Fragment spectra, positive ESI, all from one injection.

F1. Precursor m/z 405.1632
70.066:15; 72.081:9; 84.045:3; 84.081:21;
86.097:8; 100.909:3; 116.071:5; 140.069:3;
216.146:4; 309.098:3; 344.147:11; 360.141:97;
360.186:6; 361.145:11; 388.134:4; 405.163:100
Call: Low-mass fragments fit 116.071 C5H10NO2+, 86.097 C5H12N+, 84.081 C5H10N+, 72.081 C4H10N+, 70.066 C4H8N+. Formula: undetermined. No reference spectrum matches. RT 2.1 min.

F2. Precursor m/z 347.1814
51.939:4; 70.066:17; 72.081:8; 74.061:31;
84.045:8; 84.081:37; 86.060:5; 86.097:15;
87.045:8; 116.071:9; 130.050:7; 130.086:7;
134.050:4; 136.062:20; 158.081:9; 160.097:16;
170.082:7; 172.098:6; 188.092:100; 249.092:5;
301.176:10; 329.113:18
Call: Tentative formulas, best first: C15H27N2O7+ (score 0.64, explains 80%). If right, neutral C15H26N2O7, [M+H]+. Assuming C15H27N2O7+: assigned ions: 301.176 C14H25N2O5+, 188.092 C8H14NO4+, 172.098 C8H14NO3+, 170.082 C8H12NO3+, 160.097 C7H14NO3+, 158.081 C7H12NO3+, 130.086 C6H12NO2+, 130.050 C5H8NO3+, 116.071 C5H10NO2+, 87.045 C4H7O2+, 86.097 C5H12N+, 86.060 C4H8NO+, 84.081 C5H10N+, 84.045 C4H6NO+, 74.061 C3H8NO+, 72.081 C4H10N+, 70.066 C4H8N+. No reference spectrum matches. RT 2.1 min.

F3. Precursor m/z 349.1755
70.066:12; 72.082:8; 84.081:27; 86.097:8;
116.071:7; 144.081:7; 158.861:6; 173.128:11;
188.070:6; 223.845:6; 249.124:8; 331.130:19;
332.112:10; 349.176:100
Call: Tentative composition C18H25N2O5+. A better scan would help confirm this. RT 1.9 min.
Fragment ions: 70.066 C4H8N+ | 72.082 C4H10N+ | 84.081 C5H10N+ | 86.097 C5H12N+ | 116.071 C5H10NO2+ | 144.081 C10H10N+ | 173.128 C8H17N2O2+ | 249.124 C13H17N2O3+ | 349.176 C18H25N2O5+ precursor

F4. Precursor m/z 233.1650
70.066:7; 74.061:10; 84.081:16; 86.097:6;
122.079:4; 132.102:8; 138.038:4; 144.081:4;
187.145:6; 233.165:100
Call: Likely formula C14H20N2O ([M+H]+, ion C14H21N2O+). A better scan would help confirm this. RT 2.0 min.
Candidates for C14H20N2O [M+H]+, with the chance of each: Cc1cccc(C)c1NC(=O)C1CCCCN1, p=0.08 | Pyrrocaine, Cc1cccc(C)c1NC(=O)CN1CCCC1, p=0.03 | something else, p=0.89
Fragment ions: 70.066 C4H8N+ | 74.061 C3H8NO+ | 84.081 C5H10N+ | 86.097 C5H12N+ | 144.081 C10H10N+ (C4H11NO lost) | 233.165 C14H21N2O+ precursor

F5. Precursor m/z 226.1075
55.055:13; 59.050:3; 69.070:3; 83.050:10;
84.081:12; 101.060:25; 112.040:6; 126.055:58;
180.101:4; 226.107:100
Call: Likely formula C11H15NO4 ([M+H]+, ion C11H16NO4+). A better scan would help confirm this. RT 1.9 min.
Candidates for C11H15NO4 [M+H]+, with the chance of each: 5-(3-hydroxy-2-methyl-4-oxo-1-pyridinyl)pentanoic acid, Cc1c(O)c(=O)ccn1CCCCC(=O)O, p=0.12 | Cc1cc(O)cc(=O)n1CCCCC(=O)O (in silico), p=0.04 | something else, p=0.84
Fragment ions: 55.055 C4H7+ | 59.050 C3H7O+ | 69.070 C5H9+ | 83.050 C5H7O+ | 84.081 C5H10N+ | 101.060 C5H9O2+ | 112.040 C5H6NO2+ | 126.055 C6H8NO2+ | 226.107 C11H16NO4+ precursor

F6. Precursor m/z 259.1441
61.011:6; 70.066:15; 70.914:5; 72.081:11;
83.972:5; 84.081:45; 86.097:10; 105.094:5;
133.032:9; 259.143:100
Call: Tentative formulas, best first: C15H19N2O2+ (score 0.65, explains 59%). If right, neutral C15H18N2O2, [M+H]+. Assuming C15H19N2O2+: main product ions: 86.097 C5H12N+, 84.081 C5H10N+, 72.081 C4H10N+, 70.066 C4H8N+. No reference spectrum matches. RT 2.1 min.

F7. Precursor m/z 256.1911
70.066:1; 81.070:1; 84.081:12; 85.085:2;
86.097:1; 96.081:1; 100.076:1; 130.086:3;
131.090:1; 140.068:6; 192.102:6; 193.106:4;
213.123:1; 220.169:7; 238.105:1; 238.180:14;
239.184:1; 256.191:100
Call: Ion formula C14H26NO3+; adduct and structure open. A better scan would help confirm this. RT 2.1 min.
Fragment ions: 70.066 C4H8N+ | 81.070 C6H9+ | 84.081 C5H10N+ | 86.097 C5H12N+ | 96.081 C6H10N+ | 100.076 C5H10NO+ | 130.086 C6H12NO2+ | 220.169 C14H22NO+ (2 H2O lost) | 238.180 C14H24NO2+ (H2O lost) | 256.191 C14H26NO3+ precursor

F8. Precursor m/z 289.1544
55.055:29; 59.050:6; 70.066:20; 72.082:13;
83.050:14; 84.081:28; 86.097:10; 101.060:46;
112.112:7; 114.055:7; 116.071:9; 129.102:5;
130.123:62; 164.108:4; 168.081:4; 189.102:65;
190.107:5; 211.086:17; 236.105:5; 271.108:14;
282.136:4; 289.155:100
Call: Tentative composition C16H21N2O3+. A better scan would help confirm this. RT 2.1 min.
Fragment ions: 55.055 C4H7+ | 59.050 C3H7O+ | 70.066 C4H8N+ | 72.082 C4H10N+ | 83.050 C5H7O+ | 84.081 C5H10N+ | 86.097 C5H12N+ | 101.060 C5H9O2+ | 112.112 C7H14N+ | 114.055 C5H8NO2+ | 116.071 C5H10NO2+ | 129.102 C6H13N2O+ | 130.123 C7H16NO+ | 164.108 C10H14NO+ | 168.081 C12H10N+ | 189.102 C11H13N2O+ | 211.086 C13H11N2O+ (C3H10O2 lost) | 289.155 C16H21N2O3+ precursor

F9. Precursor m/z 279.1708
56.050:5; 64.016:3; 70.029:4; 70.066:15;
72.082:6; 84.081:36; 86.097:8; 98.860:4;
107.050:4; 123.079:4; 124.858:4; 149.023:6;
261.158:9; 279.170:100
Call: Tentative composition C15H23N2O3+. RT 2.1 min.
Fragment ions: 56.050 C3H6N+ | 70.029 C3H4NO+ | 70.066 C4H8N+ | 72.082 C4H10N+ | 84.081 C5H10N+ | 86.097 C5H12N+ | 107.050 C7H7O+ | 149.023 C8H5O3+ | 279.170 C15H23N2O3+ precursor

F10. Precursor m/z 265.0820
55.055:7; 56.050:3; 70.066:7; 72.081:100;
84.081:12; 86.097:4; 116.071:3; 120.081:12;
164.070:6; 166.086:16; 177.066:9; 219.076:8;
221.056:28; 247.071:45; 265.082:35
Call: Tentative composition C12H13N2O5+. RT 1.9 min.

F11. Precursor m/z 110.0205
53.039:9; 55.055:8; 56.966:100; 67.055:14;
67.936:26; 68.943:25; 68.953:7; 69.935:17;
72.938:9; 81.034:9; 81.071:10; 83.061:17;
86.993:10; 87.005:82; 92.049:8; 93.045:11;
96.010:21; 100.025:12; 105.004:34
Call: Formula: undetermined. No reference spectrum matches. RT 1.9 min.

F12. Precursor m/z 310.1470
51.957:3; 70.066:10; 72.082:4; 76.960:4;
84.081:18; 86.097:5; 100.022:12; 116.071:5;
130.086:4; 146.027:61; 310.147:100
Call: Tentative formulas, best first: C16H24NO3S+ (score 0.86, explains 72%). If right, neutral C16H23NO3S, [M+H]+. Assuming C16H24NO3S+: fragments: 146.027 C5H8NO2S+, 130.086 C6H12NO2+, 116.071 C5H10NO2+, 100.022 C4H6NS+, 86.097 C5H12N+, 84.081 C5H10N+, 72.082 C4H10N+, 70.066 C4H8N+. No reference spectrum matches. RT 1.9 min.

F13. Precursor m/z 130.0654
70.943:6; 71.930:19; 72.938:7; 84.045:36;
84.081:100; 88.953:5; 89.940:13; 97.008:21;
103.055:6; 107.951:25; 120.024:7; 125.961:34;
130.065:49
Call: Tentative composition C9H8N+. A better scan would help confirm this. Some main peaks are unassigned, so the spectrum may be mixed. RT 2.2 min.

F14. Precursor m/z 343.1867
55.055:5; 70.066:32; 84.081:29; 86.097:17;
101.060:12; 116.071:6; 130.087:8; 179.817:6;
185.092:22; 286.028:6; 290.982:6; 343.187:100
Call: Low-mass fragments fit 130.087 C6H12NO2+, 116.071 C5H10NO2+, 101.060 C5H9O2+, 86.097 C5H12N+, 84.081 C5H10N+, 70.066 C4H8N+. Tentative formulas, best first: C16H27N2O6+ (score 0.19, explains 75%). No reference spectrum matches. RT 1.9 min.

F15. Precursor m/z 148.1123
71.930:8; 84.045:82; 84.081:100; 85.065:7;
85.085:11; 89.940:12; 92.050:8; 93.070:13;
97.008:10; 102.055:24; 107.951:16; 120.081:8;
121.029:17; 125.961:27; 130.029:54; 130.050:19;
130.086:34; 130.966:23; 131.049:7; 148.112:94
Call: Tentative composition C10H14N+. May be an in-source fragment. Some main peaks are unassigned, so the spectrum may be mixed. RT 2.1 min.

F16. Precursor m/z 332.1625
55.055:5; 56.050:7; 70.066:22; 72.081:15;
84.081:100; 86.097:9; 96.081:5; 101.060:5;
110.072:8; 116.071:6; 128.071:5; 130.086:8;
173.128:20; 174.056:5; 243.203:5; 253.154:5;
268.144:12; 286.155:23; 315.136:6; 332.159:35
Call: Low-mass fragments fit 130.086 C6H12NO2+, 128.071 C6H10NO2+, 116.071 C5H10NO2+, 96.081 C6H10N+, 86.097 C5H12N+, 84.081 C5H10N+, 72.081 C4H10N+. Tentative formulas, best first: C14H26N3O4S+ (score 0.32, explains 61%). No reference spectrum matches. RT 2.1 min.

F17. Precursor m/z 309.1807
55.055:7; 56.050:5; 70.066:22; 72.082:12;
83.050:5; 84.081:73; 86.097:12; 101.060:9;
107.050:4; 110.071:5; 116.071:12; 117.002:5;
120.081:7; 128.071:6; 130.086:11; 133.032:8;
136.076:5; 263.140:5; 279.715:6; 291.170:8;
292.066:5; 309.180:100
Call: Tentative composition C16H25N2O4+. RT 2.2 min.
Fragment ions: 55.055 C4H7+ | 56.050 C3H6N+ | 70.066 C4H8N+ | 72.082 C4H10N+ | 83.050 C5H7O+ | 84.081 C5H10N+ | 86.097 C5H12N+ | 101.060 C5H9O2+ | 107.050 C7H7O+ | 116.071 C5H10NO2+ | 120.081 C8H10N+ | 128.071 C6H10NO2+ | 130.086 C6H12NO2+ | 136.076 C8H10NO+ | 291.170 C16H23N2O3+ (H2O lost) | 309.180 C16H25N2O4+ precursor

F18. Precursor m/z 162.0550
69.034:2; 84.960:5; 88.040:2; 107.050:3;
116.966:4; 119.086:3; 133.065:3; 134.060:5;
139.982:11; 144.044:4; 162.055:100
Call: Tentative composition C9H8NO2+. RT 2.2 min.

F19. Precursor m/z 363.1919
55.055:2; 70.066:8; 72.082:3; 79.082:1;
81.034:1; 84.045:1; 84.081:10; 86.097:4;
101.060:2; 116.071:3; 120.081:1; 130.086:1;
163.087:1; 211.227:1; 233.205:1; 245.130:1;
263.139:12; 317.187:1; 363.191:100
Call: Losses from the precursor: CH2O2 to 317.187. Low-mass fragments fit 120.081 C8H10N+, 116.071 C5H10NO2+, 101.060 C5H9O2+, 86.097 C5H12N+, 84.081 C5H10N+, 84.045 C4H6NO+, 81.034 C5H5O+. Formula: undetermined. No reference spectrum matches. RT 2.2 min.

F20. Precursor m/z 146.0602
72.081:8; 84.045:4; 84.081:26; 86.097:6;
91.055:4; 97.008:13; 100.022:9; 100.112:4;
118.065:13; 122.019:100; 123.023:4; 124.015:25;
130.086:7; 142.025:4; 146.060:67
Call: Ion formula C9H8NO+; adduct and structure open. May be an in-source fragment. Some main peaks are unassigned, so the spectrum may be mixed. RT 1.9 min.

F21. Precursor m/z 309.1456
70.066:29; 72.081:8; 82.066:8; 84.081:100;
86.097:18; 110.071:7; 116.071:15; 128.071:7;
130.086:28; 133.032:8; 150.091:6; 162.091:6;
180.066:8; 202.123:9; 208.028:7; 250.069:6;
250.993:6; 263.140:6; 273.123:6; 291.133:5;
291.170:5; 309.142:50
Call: Low-mass fragments fit 130.086 C6H12NO2+, 128.071 C6H10NO2+, 116.071 C5H10NO2+, 110.071 C5H8N3+, 86.097 C5H12N+, 84.081 C5H10N+, 82.066 C5H8N+, 72.081 C4H10N+, 70.066 C4H8N+. Tentative formulas, best first: C16H17N6O+ (score 0.20, explains 53%). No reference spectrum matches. RT 2.1 min.

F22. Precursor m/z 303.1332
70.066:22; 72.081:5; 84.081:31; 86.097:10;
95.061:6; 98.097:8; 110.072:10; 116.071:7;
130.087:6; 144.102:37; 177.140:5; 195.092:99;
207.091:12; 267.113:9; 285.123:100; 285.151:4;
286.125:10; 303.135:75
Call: [M+H]+ of C16H18N2O4; best candidate, uncertain: Aspergillspin B, OCC(O)C(O)CC(O)c1nccc2c1[nH]c1ccccc12. RT 1.9 min.
Candidates for C16H18N2O4 [M+H]+, with the chance of each: Aspergillspin B, OCC(O)C(O)CC(O)c1nccc2c1[nH]c1ccccc12, p=0.54 | something else, p=0.46
Fragment ions: 70.066 C4H8N+ | 72.081 C4H10N+ | 84.081 C5H10N+ | 86.097 C5H12N+ | 95.061 C5H7N2+ | 98.097 C6H12N+ | 116.071 C5H10NO2+ | 130.087 C6H12NO2+ | 144.102 C7H14NO2+ | 195.092 C13H11N2+ | 207.091 C14H11N2+ (C2H8O4 lost) | 267.113 C16H15N2O2+ (2 H2O lost) | 285.123 C16H17N2O3+ (H2O lost) | 303.135 C16H19N2O4+ precursor

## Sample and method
Source: Rattus norvegicus
MS platform: Q Exactive
Study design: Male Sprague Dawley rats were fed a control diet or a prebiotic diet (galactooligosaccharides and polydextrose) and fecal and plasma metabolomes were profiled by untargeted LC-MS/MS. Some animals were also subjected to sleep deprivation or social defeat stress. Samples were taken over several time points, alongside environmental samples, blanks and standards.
This injection: treatment: prebiotic diet (GOS and polydextrose); latitude and longitude as deposited: 42.06 N, 87.67 W; method: C18 reverse phase, positive mode, Q Exactive; strain: Sprague Dawley; extract: methanol-water methanol-water (1:1); time: time point 1; material: feces
Study: ONR Primary - Stool and Plasma
